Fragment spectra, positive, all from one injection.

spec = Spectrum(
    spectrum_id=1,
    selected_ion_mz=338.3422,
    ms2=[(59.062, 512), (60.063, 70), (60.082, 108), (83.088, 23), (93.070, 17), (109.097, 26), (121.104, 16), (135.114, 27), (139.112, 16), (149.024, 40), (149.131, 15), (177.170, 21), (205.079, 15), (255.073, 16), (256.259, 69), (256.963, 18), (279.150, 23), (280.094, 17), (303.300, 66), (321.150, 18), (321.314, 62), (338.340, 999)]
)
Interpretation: Ion formula probably C22H44NO+. A better scan would help confirm this. RT = 234 s

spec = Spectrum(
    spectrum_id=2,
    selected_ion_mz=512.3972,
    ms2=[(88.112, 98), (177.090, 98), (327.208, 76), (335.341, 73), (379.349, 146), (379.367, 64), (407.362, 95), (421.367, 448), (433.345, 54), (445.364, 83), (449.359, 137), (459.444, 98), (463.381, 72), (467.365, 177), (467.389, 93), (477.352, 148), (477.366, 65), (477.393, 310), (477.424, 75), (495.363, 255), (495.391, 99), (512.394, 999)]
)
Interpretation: Ion formula probably C29H54NO6+. A better scan would help confirm this. RT = 235 s

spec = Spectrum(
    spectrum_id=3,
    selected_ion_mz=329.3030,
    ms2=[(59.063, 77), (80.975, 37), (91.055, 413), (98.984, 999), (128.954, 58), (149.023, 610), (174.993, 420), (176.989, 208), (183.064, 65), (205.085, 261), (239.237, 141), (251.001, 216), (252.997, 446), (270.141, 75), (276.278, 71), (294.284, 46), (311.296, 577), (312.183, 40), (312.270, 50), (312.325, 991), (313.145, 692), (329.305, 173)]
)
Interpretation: Ion formula probably C20H41O3+. A better scan would help confirm this. RT = 240 s

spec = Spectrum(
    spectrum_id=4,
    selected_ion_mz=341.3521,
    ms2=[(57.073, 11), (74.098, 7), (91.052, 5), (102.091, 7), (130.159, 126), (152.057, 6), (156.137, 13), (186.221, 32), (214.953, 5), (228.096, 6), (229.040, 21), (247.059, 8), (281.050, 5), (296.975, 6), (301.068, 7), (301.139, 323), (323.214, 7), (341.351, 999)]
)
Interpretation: Ion formula probably C21H45N2O+. RT = 234 s

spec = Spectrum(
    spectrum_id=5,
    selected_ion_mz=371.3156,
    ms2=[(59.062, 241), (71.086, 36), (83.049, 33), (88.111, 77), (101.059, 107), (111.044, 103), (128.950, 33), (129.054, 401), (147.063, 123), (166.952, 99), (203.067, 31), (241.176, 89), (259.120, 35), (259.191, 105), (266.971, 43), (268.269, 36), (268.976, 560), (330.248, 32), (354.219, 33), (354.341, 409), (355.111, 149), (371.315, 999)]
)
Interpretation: Likely formula C22H42O4 ([M+H]+, ion C22H43O4+). RT = 234 s

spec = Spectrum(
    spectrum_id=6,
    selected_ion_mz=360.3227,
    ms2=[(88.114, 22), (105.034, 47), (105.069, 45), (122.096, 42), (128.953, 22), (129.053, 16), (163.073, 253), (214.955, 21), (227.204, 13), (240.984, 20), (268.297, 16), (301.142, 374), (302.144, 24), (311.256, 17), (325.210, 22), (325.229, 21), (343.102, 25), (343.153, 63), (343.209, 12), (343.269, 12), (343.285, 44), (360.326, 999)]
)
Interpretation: Composition C22H43NNaO+; not identified further. Another ion of the same compound would help confirm this. RT = 237 s

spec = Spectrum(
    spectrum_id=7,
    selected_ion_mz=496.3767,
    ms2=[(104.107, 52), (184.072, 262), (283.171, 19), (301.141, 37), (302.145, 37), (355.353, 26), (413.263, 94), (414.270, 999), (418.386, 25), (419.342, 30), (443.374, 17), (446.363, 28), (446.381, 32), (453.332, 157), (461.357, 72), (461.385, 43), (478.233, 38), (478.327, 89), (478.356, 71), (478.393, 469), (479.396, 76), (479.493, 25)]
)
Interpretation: Ion formula probably C25H55NO6P+. A better scan would help confirm this. RT = 238 s

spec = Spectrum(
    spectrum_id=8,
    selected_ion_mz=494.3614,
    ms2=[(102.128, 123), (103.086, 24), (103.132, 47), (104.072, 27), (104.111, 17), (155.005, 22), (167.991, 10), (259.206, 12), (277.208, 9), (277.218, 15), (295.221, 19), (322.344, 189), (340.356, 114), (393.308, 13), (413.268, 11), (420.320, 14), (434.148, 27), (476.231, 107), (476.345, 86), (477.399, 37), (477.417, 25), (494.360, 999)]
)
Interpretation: Ion formula probably C25H53NO6P+. A better scan would help confirm this. RT = 235 s

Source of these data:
Organism: Mus musculus
Strain: C57BL/6
Time: 16 weeks of age
Material: plasma
Treatment: control diet
Study: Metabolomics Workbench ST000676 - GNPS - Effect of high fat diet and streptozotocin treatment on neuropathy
